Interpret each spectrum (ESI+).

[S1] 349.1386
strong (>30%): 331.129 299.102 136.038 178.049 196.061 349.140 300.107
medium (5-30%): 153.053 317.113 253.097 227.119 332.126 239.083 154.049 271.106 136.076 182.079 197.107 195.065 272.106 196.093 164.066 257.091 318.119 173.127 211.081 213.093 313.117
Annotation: Ion C17H21N2O6+, likely [M+H]+ of C17H20N2O6; structure open. RT 154 s.
Peaks: 349.140 C17H21N2O6+ precursor | 331.129 C17H19N2O5+ (loss of H2O) | 317.113 C16H17N2O5+ (loss of CH4O) | 313.117 C17H17N2O4+ (loss of 2 H2O) | 299.102 C16H15N2O4+ (loss of CH6O2) | 271.106 C15H15N2O3+ (loss of C2H6O3) | 257.091 C14H13N2O3+ (loss of C3H8O3) | 253.097 C15H13N2O2+ (loss of C2H8O4) | 239.083 C14H11N2O2+ | 227.119 C14H15N2O+ | 197.107 C13H13N2+ | 196.061 C9H10NO4+ | 195.065 C10H11O4+ | 178.049 C9H8NO3+ | 154.049 C7H8NO3+ | 153.053 C8H9O3+ | 136.076 C8H10NO+ | 136.038 C7H6NO2+

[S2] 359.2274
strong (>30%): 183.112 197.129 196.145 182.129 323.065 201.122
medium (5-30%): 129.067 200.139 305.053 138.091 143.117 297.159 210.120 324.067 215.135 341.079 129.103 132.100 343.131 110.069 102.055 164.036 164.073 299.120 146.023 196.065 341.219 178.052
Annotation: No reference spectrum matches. Tentative formulas, best first: C16H31N4O5+ (61% of fragment height). By mass alone: 102.055 C4H8NO2+. RT 144 s.

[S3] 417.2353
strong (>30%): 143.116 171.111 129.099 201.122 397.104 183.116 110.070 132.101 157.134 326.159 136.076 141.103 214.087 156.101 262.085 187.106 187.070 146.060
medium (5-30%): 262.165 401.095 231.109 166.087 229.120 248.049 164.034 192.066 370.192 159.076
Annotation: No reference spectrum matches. Formula: undetermined. By mass alone: 157.134 C8H17N2O+, 141.103 C7H13N2O+. RT 166 s.

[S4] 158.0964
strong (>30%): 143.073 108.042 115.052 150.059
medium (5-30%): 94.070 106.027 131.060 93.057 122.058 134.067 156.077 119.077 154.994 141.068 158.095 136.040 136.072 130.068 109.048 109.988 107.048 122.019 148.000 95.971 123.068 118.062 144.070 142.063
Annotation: Best ion formula, uncertain: C11H12N+. May be an in-source fragment. Some main peaks are unassigned, so the spectrum may be mixed. RT 142 s.

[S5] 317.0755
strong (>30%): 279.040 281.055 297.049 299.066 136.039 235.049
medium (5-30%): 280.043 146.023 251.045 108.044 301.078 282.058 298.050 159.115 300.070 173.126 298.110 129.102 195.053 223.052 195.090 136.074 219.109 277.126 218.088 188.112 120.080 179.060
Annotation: Ion C15H13N2O6+, likely [M+H]+ of C15H12N2O6; structure open. RT 161 s.

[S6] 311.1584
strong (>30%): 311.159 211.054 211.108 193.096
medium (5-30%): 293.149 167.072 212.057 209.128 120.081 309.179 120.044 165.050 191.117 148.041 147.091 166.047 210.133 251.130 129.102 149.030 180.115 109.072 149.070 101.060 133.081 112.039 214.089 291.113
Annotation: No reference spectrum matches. Formula: undetermined. Losses from the precursor: H2O to 293.149. By mass alone: 120.081 C8H10N+, 112.039 C5H6NO2+, 101.060 C5H9O2+. Possible markers: 120.081 (phenylalanine immonium). RT 169 s.

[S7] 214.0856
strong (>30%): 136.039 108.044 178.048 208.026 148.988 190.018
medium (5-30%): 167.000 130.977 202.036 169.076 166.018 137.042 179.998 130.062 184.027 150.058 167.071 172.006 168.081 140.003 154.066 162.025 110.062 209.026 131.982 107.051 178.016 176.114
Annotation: Composition C13H12NO2+; not identified further. This scan alone may not settle the call. Some main peaks are unassigned, so the spectrum may be mixed. RT 144 s.

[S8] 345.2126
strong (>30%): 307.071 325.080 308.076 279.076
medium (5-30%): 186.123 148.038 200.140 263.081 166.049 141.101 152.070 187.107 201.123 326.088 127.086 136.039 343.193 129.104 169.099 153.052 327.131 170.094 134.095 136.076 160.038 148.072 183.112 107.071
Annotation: Composition C15H29N4O5+; not identified further. This scan alone may not settle the call. Some main peaks are unassigned, so the spectrum may be mixed. RT 151 s.

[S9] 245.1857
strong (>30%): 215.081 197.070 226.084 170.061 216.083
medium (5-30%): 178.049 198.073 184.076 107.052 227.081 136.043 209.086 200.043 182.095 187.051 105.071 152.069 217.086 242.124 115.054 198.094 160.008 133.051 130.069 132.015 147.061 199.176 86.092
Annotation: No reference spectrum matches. Formula: undetermined. RT 144 s.

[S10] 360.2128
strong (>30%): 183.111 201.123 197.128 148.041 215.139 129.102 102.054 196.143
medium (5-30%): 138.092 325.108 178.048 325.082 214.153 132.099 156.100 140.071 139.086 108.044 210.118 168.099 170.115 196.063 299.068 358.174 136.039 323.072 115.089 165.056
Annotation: Ion C16H30N3O6+, likely [M+H]+ of C16H29N3O6; structure open. This scan alone may not settle the call. RT 154 s.
Peaks: 215.139 C10H19N2O3+ | 214.153 C10H20N3O2+ | 201.123 C9H17N2O3+ | 197.128 C10H17N2O2+ | 196.143 C10H18N3O+ | 183.111 C9H15N2O2+ | 178.048 C9H8NO3+ | 140.071 C7H10NO2+ | 139.086 C7H11N2O+ | 138.092 C8H12NO+ | 136.039 C7H6NO2+ | 129.102 C6H13N2O+ | 108.044 C6H6NO+ | 102.054 C4H8NO2+

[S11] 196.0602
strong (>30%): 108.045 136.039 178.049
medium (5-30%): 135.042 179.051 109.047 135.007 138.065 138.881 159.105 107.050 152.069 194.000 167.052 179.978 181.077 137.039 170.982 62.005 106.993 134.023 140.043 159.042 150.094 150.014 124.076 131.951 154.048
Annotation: [M+H]+ of C9H9NO4, probably N-Acetyl Mesalazine, CC(=O)Nc1ccc(O)c(C(=O)O)c1. RT 165 s.
Possible structures for C9H9NO4 [M+H]+ (probability): N-Acetyl Mesalazine, CC(=O)Nc1ccc(O)c(C(=O)O)c1 (80%) | not listed (20%)
Peaks: 178.049 C9H8NO3+ (loss of H2O) | 154.048 C7H8NO3+ (loss of C2H2O) | 152.069 C8H10NO2+ (loss of CO2) | 136.039 C7H6NO2+ (loss of C2H4O2) | 135.042 C8H7O2+ (loss of CH3NO2) | 134.023 C7H4NO2+ (loss of C2H6O2) | 124.076 C7H10NO+ (loss of C2O3) | 108.045 C6H6NO+ (loss of C3H4O3) | 107.050 C7H7O+ (loss of C2H3NO3)

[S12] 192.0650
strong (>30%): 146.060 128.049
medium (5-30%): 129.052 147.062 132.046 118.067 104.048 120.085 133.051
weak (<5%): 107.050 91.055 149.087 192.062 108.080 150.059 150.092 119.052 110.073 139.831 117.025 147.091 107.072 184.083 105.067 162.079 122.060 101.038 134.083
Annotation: [M+H]+ of C10H9NO3, probably (2-oxo-2,3-dihydro-1H-indol-3-yl)acetic acid, O=C(O)CC1C(O)=Nc2ccccc21. RT 171 s.
Possible structures for C10H9NO3 [M+H]+ (probability): (2-oxo-2,3-dihydro-1H-indol-3-yl)acetic acid, O=C(O)CC1C(O)=Nc2ccccc21 (86%) | not listed (14%)
Peaks: 146.060 C9H8NO+ (loss of CH2O2) | 128.049 C9H6N+ (loss of CH2O2 + H2O) | 107.050 C7H7O+ (loss of C3H3NO2) | 104.048 C7H6N+ (loss of C3H4O3) | 91.055 C7H7+ benzyl/tropylium

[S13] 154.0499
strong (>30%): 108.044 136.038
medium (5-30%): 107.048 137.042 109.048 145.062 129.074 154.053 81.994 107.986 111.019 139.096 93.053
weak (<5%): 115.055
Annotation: Ion C7H8NO3+, likely [M+H]+ of C7H7NO3; structure open. This scan alone may not settle the call. RT 160 s.
Possible structures for C7H7NO3 [M+H]+ (probability): 5-Aminosalicylic acid, Nc1ccc(O)c(C(=O)O)c1 (15%) | O=C1C=CC(CO)=CC1=NO (8%) | 2-Amino-5-hydroxybenzoic acid, Nc1ccc(O)cc1C(=O)O (8%) | 3-Hydroxyanthranilic acid, Nc1c(O)cccc1C(=O)O (7%) | 4-methyl-2-nitrophenol, Cc1ccc(O)c([N+](=O)[O-])c1 (5%) | not listed (57%)
Peaks: 136.038 C7H6NO2+ (loss of H2O) | 108.044 C6H6NO+ (loss of CH2O2)

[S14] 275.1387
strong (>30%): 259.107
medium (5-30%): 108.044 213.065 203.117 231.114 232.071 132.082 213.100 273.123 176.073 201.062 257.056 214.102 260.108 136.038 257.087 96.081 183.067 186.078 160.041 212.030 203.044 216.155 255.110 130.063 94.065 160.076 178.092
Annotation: Best ion formula, uncertain: C15H19N2O3+. RT 174 s.
Peaks: 259.107 C14H15N2O3+ (loss of CH4) | 231.114 C13H15N2O2+ (loss of C2H4O) | 213.100 C13H13N2O+ (loss of C2H6O2) | 213.065 C12H9N2O2+ (loss of C3H10O) | 203.117 C12H15N2O+ (loss of C3H4O2) | 203.044 C10H7N2O3+ (loss of C5H12) | 160.076 C10H10NO+ | 136.038 C7H6NO2+ | 130.063 C9H8N+ | 108.044 C6H6NO+ | 96.081 C6H10N+ | 94.065 C6H8N+

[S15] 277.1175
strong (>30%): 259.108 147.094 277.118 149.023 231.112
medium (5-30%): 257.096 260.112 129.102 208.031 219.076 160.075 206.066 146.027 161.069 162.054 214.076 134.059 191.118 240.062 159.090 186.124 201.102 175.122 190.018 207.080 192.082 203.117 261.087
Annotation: Ion C14H17N2O4+, likely [M+H]+ of C14H16N2O4; structure open. RT 147 s.
Peaks: 277.118 C14H17N2O4+ precursor | 261.087 C13H13N2O4+ (loss of CH4) | 259.108 C14H15N2O3+ (loss of H2O) | 231.112 C13H15N2O2+ (loss of CH2O2) | 219.076 C11H11N2O3+ (loss of C3H6O) | 203.117 C12H15N2O+ (loss of C2H2O3) | 201.102 C12H13N2O+ (loss of C2H4O3) | 191.118 C11H15N2O+ (loss of C3H2O3) | 175.122 C11H15N2+ | 162.054 C9H8NO2+ | 161.069 C9H9N2O+ | 160.075 C10H10NO+ | 159.090 C10H11N2+ | 149.023 C8H5O3+ | 134.059 C8H8NO+ | 129.102 C6H13N2O+

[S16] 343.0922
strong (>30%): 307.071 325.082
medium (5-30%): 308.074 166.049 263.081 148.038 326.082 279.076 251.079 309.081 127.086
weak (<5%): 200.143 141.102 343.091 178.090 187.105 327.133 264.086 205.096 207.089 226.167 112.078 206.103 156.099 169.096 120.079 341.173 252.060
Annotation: Ion C17H15N2O6+, likely [M+H]+ of C17H14N2O6; structure open. RT 159 s.
Peaks: 343.091 C17H15N2O6+ precursor | 325.082 C17H13N2O5+ (loss of H2O) | 307.071 C17H11N2O4+ (loss of 2 H2O) | 279.076 C16H11N2O3+ (loss of CH2O2 + H2O) | 263.081 C16H11N2O2+ (loss of CH4O4) | 251.079 C15H11N2O2+ (loss of C2H4O4) | 166.049 C8H8NO3+ | 148.038 C8H6NO2+

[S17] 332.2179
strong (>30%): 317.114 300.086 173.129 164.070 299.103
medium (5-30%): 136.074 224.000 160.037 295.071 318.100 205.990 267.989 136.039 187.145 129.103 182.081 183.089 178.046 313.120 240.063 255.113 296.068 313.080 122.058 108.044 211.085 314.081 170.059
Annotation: Composition C15H30N3O5+; not identified further. This scan alone may not settle the call. Some main peaks are unassigned, so the spectrum may be mixed. RT 153 s.

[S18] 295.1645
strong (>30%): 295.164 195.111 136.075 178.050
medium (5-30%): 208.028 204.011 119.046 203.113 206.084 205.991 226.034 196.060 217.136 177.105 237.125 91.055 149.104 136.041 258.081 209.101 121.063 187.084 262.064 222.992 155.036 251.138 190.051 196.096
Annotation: Ion C15H23N2O4+, likely [M+H]+ of C15H22N2O4; structure open. This scan alone may not settle the call. RT 138 s.
Peaks: 295.164 C15H23N2O4+ precursor | 251.138 C13H19N2O3+ (loss of C2H4O) | 196.096 C10H14NO3+ (loss of C5H9NO) | 196.060 C9H10NO4+ (loss of C6H13N) | 195.111 C10H15N2O2+ | 178.050 C9H8NO3+ | 136.075 C8H10NO+ | 121.063 C8H9O+ | 119.046 C3H7N2O3+ | 91.055 C7H7+

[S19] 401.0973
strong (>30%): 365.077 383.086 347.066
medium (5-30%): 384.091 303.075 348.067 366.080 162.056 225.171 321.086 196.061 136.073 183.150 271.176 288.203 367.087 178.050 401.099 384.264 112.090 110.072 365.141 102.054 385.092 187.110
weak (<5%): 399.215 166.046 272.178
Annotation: Ion C19H17N2O8+, likely [M+H]+ of C19H16N2O8; structure open. RT 147 s.
Peaks: 401.099 C19H17N2O8+ precursor | 383.086 C19H15N2O7+ (loss of H2O) | 365.077 C19H13N2O6+ (loss of 2 H2O) | 347.066 C19H11N2O5+ (loss of 3 H2O) | 321.086 C18H13N2O4+ (loss of CH4O4) | 303.075 C18H11N2O3+ (loss of CH6O5) | 196.061 C9H10NO4+ | 178.050 C9H8NO3+ | 162.056 C9H8NO2+ | 102.054 C4H8NO2+

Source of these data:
Source: Homo sapiens
MS platform: maXis
Study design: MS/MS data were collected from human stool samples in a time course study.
Material: stool
Method: maXis instrument, MS/MS
Study: Human Stool Study from Human Stool
Tags: Human, Time Course, Stool
